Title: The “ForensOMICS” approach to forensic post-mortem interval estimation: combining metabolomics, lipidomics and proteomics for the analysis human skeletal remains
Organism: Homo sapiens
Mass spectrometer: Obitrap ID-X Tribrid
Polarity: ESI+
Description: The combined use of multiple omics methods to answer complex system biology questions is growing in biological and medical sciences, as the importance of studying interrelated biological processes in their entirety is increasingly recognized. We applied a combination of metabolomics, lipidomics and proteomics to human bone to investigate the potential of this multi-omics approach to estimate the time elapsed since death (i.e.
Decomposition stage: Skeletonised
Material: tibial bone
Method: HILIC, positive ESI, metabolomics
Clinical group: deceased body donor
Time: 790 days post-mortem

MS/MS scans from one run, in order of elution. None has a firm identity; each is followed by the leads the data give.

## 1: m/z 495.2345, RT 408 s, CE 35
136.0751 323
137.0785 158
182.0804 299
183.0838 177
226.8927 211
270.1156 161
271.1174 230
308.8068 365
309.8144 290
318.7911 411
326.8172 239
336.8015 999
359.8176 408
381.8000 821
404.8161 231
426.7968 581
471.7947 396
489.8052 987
No formula scored well. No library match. The spectrum may be mixed.

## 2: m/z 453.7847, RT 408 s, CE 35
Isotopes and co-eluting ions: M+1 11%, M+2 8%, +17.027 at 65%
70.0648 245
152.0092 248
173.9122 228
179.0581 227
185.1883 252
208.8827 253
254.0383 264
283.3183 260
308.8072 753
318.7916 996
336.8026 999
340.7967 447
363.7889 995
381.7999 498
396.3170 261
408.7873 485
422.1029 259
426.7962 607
Reads as inorganic or metal-containing ion. (p = 0.80)

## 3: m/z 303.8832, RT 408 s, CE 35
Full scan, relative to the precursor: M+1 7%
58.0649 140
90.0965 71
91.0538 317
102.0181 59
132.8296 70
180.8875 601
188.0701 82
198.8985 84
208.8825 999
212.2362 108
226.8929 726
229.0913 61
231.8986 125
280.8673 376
Reads as inorganic or metal-containing ion. (p = 0.80)

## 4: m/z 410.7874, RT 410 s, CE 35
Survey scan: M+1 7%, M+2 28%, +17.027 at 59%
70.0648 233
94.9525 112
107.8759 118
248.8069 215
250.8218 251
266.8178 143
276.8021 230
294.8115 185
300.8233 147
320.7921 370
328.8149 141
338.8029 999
Reads as inorganic or metal-containing ion. (p = 0.80)

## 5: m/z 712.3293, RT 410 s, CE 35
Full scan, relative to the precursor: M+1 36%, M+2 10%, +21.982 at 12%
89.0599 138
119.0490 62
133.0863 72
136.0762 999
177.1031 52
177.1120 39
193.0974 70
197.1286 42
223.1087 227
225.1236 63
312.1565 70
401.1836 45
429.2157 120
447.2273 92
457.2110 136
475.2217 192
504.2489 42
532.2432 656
Ion formula probably C34H46N7O10+. (p = 0.51).
Peak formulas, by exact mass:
- m/z 475.2217 C28H31N2O5+
- m/z 457.2110 C28H29N2O4+
- m/z 447.2273 C27H31N2O4+
- m/z 429.2157 C27H29N2O3+
- m/z 401.1836 C25H25N2O3+
- m/z 223.1087 C14H13N3+•
- m/z 197.1286 C10H17N2O2+
- m/z 193.0974 C10H13N2O2+
- m/z 136.0762 C8H10NO+
- m/z 119.0490 C8H7O+

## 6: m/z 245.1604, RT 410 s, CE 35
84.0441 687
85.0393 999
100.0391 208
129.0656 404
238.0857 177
Ion formula probably C10H21N4O3+. (p = 0.71) The spectrum may be mixed.
Peak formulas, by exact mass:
- m/z 129.0656 C5H9N2O2+
- m/z 100.0391 C4H6NO2+
- m/z 85.0393 C3H5N2O+
- m/z 84.0441 C4H6NO+

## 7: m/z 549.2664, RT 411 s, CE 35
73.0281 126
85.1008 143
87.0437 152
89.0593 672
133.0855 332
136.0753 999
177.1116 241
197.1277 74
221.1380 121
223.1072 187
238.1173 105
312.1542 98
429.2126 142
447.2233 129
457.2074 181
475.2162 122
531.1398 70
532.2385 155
C25H37N6O8+; most likely C25H33N5O8 as [M+NH4]+. No structure assigned. (p = 0.71) The spectrum may be mixed.
Peak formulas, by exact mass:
- m/z 532.2385 C25H34N5O8+ (loss of NH3)
- m/z 475.2162 C23H31N4O7+ (loss of C2H6N2O)
- m/z 457.2074 C23H29N4O6+ (loss of C2H8N2O2)
- m/z 429.2126 C22H29N4O5+
- m/z 312.1542 C14H22N3O5+
- m/z 238.1173 C11H16N3O3+
- m/z 223.1072 C11H15N2O3+
- m/z 197.1277 C10H17N2O2+
- m/z 177.1116 C8H17O4+
- m/z 136.0753 C8H10NO+
- m/z 133.0855 C6H13O3+
- m/z 89.0593 C4H9O2+
- m/z 87.0437 C4H7O2+
- m/z 85.1008 C6H13+
- m/z 73.0281 C3H5O2+

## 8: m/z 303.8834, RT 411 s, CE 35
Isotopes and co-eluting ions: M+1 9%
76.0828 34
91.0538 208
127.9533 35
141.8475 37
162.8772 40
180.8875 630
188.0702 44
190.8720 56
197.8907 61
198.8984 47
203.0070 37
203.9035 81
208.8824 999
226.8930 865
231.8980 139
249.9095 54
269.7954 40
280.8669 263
Reads as inorganic or metal-containing ion. (p = 0.80)

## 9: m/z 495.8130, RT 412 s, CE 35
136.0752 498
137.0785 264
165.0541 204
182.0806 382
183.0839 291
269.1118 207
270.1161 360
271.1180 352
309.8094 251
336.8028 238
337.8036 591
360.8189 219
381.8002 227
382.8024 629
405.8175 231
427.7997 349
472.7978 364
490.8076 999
Reads as inorganic or metal-containing ion. This scan alone may not settle the call. (p = 0.78) The spectrum may be mixed.

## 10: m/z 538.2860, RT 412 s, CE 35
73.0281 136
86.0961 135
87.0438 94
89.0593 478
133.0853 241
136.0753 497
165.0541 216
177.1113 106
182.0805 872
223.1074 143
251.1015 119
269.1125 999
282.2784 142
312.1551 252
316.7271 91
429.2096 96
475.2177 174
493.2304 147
C25H40N5O8+; most likely C25H36N4O8 as [M+NH4]+. No structure assigned. (p = 0.82) The spectrum may be mixed.
Peak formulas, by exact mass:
- m/z 475.2177 C23H31N4O7+ (loss of C2H9NO)
- m/z 312.1551 C14H22N3O5+
- m/z 282.2784 C18H36NO+
- m/z 269.1125 C12H17N2O5+
- m/z 251.1015 C12H15N2O4+
- m/z 223.1074 C11H15N2O3+
- m/z 182.0805 C9H12NO3+
- m/z 177.1113 C8H17O4+
- m/z 165.0541 C9H9O3+
- m/z 136.0753 C8H10NO+
- m/z 133.0853 C6H13O3+
- m/z 89.0593 C4H9O2+
- m/z 87.0438 C4H7O2+
- m/z 86.0961 C5H12N+
- m/z 73.0281 C3H5O2+

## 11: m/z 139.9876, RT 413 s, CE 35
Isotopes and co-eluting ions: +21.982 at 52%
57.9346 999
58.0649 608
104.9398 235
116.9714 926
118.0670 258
Reads as inorganic or metal-containing ion. (p = 0.65)

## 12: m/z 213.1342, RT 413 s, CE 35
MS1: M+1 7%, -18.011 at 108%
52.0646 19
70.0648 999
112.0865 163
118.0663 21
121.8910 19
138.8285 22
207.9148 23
Ion formula probably C9H17N4O2+. (p = 0.78).
Peak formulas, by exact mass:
- m/z 112.0865 C5H10N3+
- m/z 70.0648 C4H8N+

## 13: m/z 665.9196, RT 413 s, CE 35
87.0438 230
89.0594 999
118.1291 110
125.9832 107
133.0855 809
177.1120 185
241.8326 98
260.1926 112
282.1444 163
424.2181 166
No formula scored well. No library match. The spectrum may be mixed.

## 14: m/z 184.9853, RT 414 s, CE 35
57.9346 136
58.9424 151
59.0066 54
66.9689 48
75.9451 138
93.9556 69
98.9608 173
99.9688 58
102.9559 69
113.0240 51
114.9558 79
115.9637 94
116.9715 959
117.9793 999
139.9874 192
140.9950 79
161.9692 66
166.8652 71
Reads as inorganic or metal-containing ion. (p = 0.80)

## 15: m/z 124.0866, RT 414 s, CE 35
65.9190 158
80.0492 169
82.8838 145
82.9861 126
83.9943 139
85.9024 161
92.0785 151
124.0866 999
Ion formula probably C6H10N3+.

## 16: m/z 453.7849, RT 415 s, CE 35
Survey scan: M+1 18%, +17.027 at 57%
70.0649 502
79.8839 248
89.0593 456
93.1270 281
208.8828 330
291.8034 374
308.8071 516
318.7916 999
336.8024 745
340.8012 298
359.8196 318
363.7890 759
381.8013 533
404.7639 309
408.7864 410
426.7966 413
Reads as inorganic or metal-containing ion. (p = 0.80)

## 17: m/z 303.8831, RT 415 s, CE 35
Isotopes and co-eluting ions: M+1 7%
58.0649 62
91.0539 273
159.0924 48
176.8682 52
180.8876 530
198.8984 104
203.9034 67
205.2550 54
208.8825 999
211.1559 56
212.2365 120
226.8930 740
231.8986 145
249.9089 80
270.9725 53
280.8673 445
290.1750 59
Reads as inorganic or metal-containing ion. (p = 0.80)

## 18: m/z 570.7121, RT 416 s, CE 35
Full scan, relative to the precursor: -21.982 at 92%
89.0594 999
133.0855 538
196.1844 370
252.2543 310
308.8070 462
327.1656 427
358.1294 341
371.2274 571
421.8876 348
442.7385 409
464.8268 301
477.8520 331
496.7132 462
Reads as inorganic or metal-containing ion. This scan alone may not settle the call. (p = 0.78)

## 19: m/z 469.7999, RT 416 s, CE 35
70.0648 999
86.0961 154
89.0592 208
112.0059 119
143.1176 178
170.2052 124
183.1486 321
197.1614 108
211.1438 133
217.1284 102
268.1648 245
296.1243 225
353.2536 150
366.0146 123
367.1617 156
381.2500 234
No formula scored well. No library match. The spectrum may be mixed.

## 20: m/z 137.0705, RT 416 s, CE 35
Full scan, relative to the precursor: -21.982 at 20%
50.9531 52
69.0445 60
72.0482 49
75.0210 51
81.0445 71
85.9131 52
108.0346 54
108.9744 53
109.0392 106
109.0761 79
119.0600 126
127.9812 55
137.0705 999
The ion is C7H9N2O+. This scan alone may not settle the call. (p = 0.98).
Peak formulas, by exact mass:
- m/z 137.0705 C7H9N2O+ precursor
- m/z 119.0600 C7H7N2+ (loss of H2O)
- m/z 109.0761 C6H9N2+ (loss of CO)
- m/z 109.0392 C5H5N2O+ (loss of C2H4)
- m/z 81.0445 C4H5N2+ (loss of C3H4O)
- m/z 69.0445 C3H5N2+ (loss of C4H4O)

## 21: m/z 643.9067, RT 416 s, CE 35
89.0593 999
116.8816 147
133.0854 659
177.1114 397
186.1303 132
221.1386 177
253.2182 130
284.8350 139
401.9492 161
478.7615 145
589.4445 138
No formula scored well. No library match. The spectrum may be mixed.

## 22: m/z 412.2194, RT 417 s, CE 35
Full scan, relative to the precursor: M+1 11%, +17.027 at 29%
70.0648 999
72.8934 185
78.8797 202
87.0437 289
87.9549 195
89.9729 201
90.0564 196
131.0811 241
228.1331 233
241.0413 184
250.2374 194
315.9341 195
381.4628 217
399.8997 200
No formula scored well. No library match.

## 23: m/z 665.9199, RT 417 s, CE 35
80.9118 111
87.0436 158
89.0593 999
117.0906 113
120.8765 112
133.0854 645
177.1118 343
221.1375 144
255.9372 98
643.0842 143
No formula scored well. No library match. The spectrum may be mixed.

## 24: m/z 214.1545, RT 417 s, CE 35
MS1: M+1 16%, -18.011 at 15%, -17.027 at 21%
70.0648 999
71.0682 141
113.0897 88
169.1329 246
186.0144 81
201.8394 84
Ion formula probably C10H20N3O2+. (p = 0.79).
Peak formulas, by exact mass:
- m/z 169.1329 C9H17N2O+ (loss of CH3NO)
- m/z 70.0648 C4H8N+

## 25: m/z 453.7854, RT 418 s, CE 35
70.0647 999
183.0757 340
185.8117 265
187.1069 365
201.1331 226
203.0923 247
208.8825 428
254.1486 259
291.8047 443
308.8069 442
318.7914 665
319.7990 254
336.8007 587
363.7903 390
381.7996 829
Reads as inorganic or metal-containing ion. (p = 0.65) The spectrum may be mixed.
